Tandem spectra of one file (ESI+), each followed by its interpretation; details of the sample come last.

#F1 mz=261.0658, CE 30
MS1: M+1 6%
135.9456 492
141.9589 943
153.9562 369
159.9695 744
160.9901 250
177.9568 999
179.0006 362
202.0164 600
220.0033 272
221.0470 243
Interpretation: Likely iron adduct ion: FeC9H19NO4+. Estimated probability 0.83. RT = 55.2 min

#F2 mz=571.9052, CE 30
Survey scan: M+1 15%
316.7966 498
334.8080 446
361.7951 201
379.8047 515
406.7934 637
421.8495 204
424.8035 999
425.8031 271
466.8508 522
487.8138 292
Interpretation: Likely inorganic or metal-containing ion. Estimated probability 0.80. RT = 55.2 min

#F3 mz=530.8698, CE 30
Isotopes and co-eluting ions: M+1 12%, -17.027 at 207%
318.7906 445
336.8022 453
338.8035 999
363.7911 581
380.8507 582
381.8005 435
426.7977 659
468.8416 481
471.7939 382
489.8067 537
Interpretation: Likely inorganic or metal-containing ion. Estimated probability 0.80. RT = 55.3 min

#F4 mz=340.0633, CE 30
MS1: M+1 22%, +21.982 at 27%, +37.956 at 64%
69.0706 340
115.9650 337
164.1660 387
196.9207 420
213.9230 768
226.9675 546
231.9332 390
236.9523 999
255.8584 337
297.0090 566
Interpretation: Likely inorganic or metal-containing ion. Estimated probability 0.80. RT = 55.3 min

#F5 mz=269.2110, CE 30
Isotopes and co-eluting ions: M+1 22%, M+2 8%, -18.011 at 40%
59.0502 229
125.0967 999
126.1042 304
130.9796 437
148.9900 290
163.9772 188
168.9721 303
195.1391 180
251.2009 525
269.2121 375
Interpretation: Composition C16H29O3+; not identified further. Another ion of the same compound would help confirm this. RT = 55.3 min

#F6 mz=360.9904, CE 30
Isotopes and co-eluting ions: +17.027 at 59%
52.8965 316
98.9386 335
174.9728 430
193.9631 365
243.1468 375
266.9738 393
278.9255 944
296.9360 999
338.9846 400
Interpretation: Likely inorganic or metal-containing ion. Estimated probability 0.65. RT = 55.4 min

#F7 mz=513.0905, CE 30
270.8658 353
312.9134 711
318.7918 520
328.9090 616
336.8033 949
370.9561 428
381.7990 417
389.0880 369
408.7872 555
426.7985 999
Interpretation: Likely inorganic or metal-containing ion. Estimated probability 0.80. The spectrum may be mixed. RT = 55.4 min

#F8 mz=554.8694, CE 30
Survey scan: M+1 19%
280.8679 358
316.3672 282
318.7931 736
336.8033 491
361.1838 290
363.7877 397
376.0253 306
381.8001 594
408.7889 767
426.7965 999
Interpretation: Likely inorganic or metal-containing ion. Estimated probability 0.80. RT = 55.4 min

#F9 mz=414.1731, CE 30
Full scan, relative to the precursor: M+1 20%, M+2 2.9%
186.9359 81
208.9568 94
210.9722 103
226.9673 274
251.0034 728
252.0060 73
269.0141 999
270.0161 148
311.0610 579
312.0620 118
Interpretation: Likely iron adduct ion: FeC16H38O6S+. Estimated probability 0.77. RT = 55.4 min

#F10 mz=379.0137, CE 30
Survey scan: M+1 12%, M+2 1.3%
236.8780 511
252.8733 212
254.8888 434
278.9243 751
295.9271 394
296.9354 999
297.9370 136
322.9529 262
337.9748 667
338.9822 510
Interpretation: Likely inorganic or metal-containing ion. Estimated probability 0.80. RT = 55.4 min

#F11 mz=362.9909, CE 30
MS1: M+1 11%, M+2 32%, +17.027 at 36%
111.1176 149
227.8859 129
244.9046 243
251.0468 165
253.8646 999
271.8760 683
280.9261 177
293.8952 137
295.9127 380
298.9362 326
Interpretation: Likely inorganic or metal-containing ion. Estimated probability 0.80. RT = 55.5 min

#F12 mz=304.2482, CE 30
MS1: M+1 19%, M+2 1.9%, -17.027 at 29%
69.0707 278 C5H9+
71.0499 20
111.1174 999 C8H15+
112.1207 80
199.1696 74 C12H23O2+
Interpretation: [M+NH4]+ of C16H30O4, probably 2,2,4-Trimethyl-1,3-pentadienol diisobutyrate, CC(C)C(=O)OCC(C)(C)C(OC(=O)C(C)C)C(C)C. Likely class: Carboxylic acids and derivatives. Estimated probability 0.87. RT = 55.5 min.
Structure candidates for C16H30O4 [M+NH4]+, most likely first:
  2,2,4-Trimethyl-1,3-pentadienol diisobutyrate, CC(C)C(=O)OCC(C)(C)C(OC(=O)C(C)C)C(C)C 87%
  (3-butanoyloxy-2,2,4-trimethylpentyl) butanoate, CCCC(=O)OCC(C)(C)C(OC(=O)CCC)C(C)C 4%
  not listed 9%

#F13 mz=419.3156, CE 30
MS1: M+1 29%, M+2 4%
57.0708 367 C4H9+
71.0864 743 C5H11+
72.0893 55
85.1020 447 C6H13+
149.0236 999 C8H5O3+
150.0275 76
191.0711 105 C11H11O3+
209.0815 142 C11H13O4+
312.0259 43
400.7897 34
Interpretation: Ion C26H43O4+, likely [M+H]+ of C26H42O4; structure open. Likely class: Benzene and substituted derivatives. Estimated probability 0.98. RT = 55.5 min.
Structure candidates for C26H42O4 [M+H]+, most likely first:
  Diisononyl phthalate, CC(C)CCCCCCOC(=O)c1ccccc1C(=O)OCCCCCCC(C)C 30%
  Bis(3,5,5-trimethylhexyl) phthalate, CC(CCOC(=O)c1ccccc1C(=O)OCCC(C)CC(C)(C)C)CC(C)(C)C 5%
  bis(2,4-dimethylheptyl) benzene-1,2-dicarboxylate, CCCC(C)CC(C)COC(=O)c1ccccc1C(=O)OCC(C)CC(C)CCC 3%
  not listed 62%

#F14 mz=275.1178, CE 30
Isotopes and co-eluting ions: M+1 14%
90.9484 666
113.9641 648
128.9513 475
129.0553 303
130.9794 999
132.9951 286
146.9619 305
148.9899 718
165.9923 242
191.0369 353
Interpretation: Likely iron adduct ion: FeC11H25NO3+. Estimated probability 0.91. RT = 55.5 min

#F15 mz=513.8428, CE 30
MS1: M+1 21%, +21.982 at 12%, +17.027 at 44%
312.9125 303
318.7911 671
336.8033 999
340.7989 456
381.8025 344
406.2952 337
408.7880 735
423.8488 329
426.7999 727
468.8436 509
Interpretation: Likely inorganic or metal-containing ion. Estimated probability 0.80. RT = 55.5 min

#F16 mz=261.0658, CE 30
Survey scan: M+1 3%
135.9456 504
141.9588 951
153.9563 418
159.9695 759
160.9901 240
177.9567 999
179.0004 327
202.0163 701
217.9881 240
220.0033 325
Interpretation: Likely iron adduct ion: FeC9H19NO4+. Estimated probability 0.83. RT = 55.5 min

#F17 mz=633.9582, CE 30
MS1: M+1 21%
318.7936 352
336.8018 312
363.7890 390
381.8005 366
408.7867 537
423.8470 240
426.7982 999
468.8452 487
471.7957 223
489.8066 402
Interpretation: Likely inorganic or metal-containing ion. Estimated probability 0.80. RT = 55.5 min

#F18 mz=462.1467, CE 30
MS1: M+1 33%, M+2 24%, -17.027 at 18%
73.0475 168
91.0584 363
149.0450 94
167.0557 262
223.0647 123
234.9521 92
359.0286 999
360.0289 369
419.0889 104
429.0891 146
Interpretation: Likely siloxane background ion. Estimated probability 0.95. RT = 55.5 min

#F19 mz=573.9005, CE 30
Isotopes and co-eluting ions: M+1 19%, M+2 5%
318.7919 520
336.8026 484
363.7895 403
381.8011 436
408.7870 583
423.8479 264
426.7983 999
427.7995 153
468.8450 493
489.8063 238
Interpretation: Likely inorganic or metal-containing ion. Estimated probability 0.80. RT = 55.6 min

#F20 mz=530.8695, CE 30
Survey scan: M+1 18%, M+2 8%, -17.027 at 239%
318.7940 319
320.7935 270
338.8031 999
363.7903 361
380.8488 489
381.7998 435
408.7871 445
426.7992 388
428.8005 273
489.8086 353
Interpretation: Likely inorganic or metal-containing ion. Estimated probability 0.80. RT = 55.6 min

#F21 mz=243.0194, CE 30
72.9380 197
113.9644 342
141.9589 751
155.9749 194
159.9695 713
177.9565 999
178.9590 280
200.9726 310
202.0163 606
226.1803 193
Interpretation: Likely inorganic or metal-containing ion. Estimated probability 0.80. RT = 55.6 min

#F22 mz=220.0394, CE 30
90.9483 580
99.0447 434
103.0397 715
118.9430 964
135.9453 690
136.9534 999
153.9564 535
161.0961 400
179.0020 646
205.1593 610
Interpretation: Likely iron adduct ion: FeC7H16O4+. Estimated probability 0.63. RT = 55.6 min

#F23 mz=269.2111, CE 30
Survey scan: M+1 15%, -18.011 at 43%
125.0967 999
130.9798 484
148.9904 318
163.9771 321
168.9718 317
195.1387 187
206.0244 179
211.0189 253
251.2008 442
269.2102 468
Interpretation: Composition C16H29O3+; not identified further. Another ion of the same compound would help confirm this. Some main peaks are unassigned, so the spectrum may be mixed. RT = 55.6 min

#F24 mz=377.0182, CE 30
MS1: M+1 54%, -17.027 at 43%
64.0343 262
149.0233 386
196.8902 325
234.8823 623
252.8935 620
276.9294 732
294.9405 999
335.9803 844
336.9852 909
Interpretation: Likely inorganic or metal-containing ion. Estimated probability 0.80. RT = 55.7 min

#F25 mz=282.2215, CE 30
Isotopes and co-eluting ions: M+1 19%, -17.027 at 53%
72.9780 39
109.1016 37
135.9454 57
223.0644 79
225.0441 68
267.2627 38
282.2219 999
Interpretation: Likely siloxane background ion. Estimated probability 0.95. RT = 55.7 min

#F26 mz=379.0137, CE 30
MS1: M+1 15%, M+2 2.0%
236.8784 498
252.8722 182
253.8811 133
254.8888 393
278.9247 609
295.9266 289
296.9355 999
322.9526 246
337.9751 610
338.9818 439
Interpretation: Likely inorganic or metal-containing ion. Estimated probability 0.80. RT = 55.7 min

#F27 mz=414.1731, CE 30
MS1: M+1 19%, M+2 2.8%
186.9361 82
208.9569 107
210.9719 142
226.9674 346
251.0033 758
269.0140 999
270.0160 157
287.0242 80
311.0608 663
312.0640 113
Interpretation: Likely iron adduct ion: FeC16H38O6S+. Estimated probability 0.77. RT = 55.7 min

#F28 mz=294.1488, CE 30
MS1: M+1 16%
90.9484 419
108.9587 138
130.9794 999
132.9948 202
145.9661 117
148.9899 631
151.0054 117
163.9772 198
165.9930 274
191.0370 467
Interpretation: Likely iron adduct ion: FeC12H30O4+. Estimated probability 0.83. RT = 55.8 min

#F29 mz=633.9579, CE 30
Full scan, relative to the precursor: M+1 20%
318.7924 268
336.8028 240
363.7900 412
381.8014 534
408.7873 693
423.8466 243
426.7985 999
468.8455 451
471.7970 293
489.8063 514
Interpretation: Likely inorganic or metal-containing ion. Estimated probability 0.80. RT = 55.8 min

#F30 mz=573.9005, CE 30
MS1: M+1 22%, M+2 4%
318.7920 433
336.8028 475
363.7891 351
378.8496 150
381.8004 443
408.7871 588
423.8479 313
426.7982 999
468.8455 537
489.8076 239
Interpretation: Likely inorganic or metal-containing ion. Estimated probability 0.80. RT = 55.8 min

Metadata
Species named by the depositors: Reticulitermes speratus
Acquired on: Q Exactive
Sample: organism: Reticulitermes speratus; isolate: SQMC_MT548; tissue: Secondary queen midgut content
